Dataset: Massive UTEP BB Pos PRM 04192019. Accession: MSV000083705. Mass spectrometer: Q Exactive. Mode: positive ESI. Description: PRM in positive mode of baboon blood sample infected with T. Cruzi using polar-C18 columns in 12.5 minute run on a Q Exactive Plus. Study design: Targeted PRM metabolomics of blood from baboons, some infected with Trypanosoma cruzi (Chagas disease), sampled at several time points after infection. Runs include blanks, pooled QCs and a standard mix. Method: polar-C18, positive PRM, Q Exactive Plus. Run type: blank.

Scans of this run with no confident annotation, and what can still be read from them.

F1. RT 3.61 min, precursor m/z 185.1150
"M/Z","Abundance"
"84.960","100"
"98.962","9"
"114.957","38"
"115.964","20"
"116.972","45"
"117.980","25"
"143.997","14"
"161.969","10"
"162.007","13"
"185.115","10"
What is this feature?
Reads as inorganic or metal-containing ion. Confidence 0.80.

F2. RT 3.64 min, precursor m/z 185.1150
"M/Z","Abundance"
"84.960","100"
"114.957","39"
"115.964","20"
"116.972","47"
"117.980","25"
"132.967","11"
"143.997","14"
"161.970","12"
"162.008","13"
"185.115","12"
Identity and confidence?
Reads as inorganic or metal-containing ion. Confidence 0.80.

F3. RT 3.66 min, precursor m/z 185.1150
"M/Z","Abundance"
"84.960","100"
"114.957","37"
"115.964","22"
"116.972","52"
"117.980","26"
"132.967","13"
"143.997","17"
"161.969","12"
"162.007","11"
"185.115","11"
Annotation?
Reads as inorganic or metal-containing ion. Confidence 0.80.

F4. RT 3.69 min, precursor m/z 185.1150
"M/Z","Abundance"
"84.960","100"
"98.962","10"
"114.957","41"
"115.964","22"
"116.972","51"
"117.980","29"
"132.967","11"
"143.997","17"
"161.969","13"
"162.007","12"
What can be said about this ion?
Reads as inorganic or metal-containing ion. Confidence 0.80.

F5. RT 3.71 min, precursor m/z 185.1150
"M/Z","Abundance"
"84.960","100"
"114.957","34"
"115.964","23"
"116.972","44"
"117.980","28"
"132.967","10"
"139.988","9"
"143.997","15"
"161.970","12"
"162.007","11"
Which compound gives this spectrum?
Reads as inorganic or metal-containing ion. Confidence 0.80.

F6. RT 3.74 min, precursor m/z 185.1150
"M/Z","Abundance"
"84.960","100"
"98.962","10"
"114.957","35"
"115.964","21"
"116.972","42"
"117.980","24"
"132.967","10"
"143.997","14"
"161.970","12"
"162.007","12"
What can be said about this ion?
Reads as inorganic or metal-containing ion. Confidence 0.80.

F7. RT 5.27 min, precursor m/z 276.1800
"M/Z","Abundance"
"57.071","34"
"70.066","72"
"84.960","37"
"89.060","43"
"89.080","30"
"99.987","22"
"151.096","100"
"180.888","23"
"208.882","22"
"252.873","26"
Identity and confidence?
Ion formula probably C13H26NO5+. A better scan would help confirm this.

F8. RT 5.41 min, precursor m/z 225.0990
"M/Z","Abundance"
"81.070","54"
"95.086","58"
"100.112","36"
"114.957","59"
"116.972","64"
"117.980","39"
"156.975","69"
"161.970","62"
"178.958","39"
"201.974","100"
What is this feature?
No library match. No confident formula.

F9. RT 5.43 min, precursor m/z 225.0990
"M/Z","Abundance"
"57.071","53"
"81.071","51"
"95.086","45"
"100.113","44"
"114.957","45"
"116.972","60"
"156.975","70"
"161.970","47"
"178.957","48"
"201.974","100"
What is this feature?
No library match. No confident formula.

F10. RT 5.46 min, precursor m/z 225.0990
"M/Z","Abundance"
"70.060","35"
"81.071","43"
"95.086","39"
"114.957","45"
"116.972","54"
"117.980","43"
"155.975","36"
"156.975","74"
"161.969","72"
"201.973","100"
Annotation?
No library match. No confident formula.

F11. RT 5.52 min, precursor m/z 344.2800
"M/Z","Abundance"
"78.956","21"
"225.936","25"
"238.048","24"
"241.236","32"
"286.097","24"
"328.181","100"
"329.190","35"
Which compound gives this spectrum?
Ion formula probably C19H38NO4+.

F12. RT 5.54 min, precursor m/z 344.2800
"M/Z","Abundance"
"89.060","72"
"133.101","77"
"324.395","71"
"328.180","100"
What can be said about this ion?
The ion is C19H38NO4+. A better scan would help confirm this.

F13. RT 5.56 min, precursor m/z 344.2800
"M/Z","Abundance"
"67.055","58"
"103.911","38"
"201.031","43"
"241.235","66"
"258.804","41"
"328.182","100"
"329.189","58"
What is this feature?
The ion is C19H38NO4+. A better scan would help confirm this.

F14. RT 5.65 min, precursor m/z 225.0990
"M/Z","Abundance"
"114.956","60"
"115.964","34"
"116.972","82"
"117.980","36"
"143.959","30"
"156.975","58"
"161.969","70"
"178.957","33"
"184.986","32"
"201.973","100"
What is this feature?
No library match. No confident formula.

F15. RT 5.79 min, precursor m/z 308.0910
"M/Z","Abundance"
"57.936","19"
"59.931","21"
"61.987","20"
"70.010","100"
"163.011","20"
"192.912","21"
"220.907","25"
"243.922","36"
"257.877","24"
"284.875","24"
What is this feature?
Ion formula probably C16H15NNaO4+. Another ion of the same compound would help confirm this. Much of the strong signal is not assigned to this ion.

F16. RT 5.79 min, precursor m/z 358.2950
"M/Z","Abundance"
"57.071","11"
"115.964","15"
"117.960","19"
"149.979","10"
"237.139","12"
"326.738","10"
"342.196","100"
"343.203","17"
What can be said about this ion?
The ion is C20H40NO4+. A better scan would help confirm this.

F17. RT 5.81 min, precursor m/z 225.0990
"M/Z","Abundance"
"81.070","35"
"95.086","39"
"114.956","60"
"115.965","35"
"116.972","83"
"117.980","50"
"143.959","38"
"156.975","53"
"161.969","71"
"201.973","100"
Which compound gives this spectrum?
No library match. No confident formula.

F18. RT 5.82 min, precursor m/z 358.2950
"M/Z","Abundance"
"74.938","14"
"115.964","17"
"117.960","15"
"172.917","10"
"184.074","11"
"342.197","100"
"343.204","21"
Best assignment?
The ion is C20H40NO4+. A better scan would help confirm this.

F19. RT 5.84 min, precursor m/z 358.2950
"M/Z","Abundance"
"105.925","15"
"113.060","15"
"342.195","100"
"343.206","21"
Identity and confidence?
The ion is C20H40NO4+. A better scan would help confirm this.

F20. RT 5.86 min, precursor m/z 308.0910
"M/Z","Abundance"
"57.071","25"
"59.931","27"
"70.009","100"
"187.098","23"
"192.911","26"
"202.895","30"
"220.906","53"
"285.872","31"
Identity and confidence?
Ion formula probably C16H15NNaO4+. Another ion of the same compound would help confirm this. Much of the strong signal is not assigned to this ion.

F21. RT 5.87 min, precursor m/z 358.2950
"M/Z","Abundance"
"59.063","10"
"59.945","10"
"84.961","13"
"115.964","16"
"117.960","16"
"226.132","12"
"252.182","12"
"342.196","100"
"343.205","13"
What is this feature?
The ion is C20H40NO4+. A better scan would help confirm this.

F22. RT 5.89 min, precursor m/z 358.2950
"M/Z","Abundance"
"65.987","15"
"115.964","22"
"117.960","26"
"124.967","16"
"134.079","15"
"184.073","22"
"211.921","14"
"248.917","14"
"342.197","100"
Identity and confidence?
The ion is C20H40NO4+. A better scan would help confirm this.

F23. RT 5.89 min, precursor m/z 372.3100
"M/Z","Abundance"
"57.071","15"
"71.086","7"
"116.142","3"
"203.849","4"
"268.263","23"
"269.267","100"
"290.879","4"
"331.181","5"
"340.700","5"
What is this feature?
Ion formula probably C21H42NO4+. A better scan would help confirm this.

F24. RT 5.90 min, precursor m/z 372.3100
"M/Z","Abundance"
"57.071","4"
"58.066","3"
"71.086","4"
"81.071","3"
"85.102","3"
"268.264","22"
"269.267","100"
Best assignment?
Ion formula probably C21H42NO4+. A better scan would help confirm this.

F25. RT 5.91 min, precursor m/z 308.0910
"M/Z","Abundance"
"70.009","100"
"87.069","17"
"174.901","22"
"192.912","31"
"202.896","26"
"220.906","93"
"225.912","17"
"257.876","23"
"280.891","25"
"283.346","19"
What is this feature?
Ion formula probably C16H15NNaO4+. Another ion of the same compound would help confirm this. Much of the strong signal is not assigned to this ion.

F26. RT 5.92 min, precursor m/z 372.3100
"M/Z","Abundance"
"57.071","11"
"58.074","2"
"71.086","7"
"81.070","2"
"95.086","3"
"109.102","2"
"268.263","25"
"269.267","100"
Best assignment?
Ion formula probably C21H42NO4+. A better scan would help confirm this.

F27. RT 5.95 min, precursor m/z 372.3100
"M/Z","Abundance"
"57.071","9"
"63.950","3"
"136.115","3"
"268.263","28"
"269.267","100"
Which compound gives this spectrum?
Ion formula probably C21H42NO4+. A better scan would help confirm this.

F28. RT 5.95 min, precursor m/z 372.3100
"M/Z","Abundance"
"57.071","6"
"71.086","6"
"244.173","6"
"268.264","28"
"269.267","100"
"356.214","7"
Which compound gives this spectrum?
Ion formula probably C21H42NO4+. A better scan would help confirm this.

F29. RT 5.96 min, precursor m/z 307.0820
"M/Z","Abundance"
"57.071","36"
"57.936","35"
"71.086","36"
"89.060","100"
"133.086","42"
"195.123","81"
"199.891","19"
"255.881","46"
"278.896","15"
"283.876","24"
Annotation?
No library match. No confident formula.

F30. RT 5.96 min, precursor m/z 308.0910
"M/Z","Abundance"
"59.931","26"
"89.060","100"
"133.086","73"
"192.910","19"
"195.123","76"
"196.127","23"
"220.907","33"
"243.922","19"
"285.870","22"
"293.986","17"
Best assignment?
The ion is C16H15NNaO4+. Another ion of the same compound would help confirm this. Much of the strong signal is not assigned to this ion.

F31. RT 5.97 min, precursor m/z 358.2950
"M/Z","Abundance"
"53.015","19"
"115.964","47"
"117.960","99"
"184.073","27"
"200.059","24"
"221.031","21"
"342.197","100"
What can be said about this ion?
The ion is C20H40NO4+. A better scan would help confirm this.

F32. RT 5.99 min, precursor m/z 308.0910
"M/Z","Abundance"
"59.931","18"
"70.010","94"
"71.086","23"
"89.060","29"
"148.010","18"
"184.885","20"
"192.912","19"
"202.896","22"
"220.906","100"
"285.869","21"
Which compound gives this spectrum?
The ion is C16H15NNaO4+. Another ion of the same compound would help confirm this. Much of the strong signal is not assigned to this ion.

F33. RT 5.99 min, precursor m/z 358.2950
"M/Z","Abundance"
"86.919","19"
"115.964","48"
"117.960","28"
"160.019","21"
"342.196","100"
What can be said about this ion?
The ion is C20H40NO4+. A better scan would help confirm this.

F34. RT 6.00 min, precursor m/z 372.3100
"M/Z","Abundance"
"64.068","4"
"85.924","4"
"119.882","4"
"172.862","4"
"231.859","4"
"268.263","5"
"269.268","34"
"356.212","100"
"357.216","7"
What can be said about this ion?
Ion formula probably C21H42NO4+. A better scan would help confirm this.
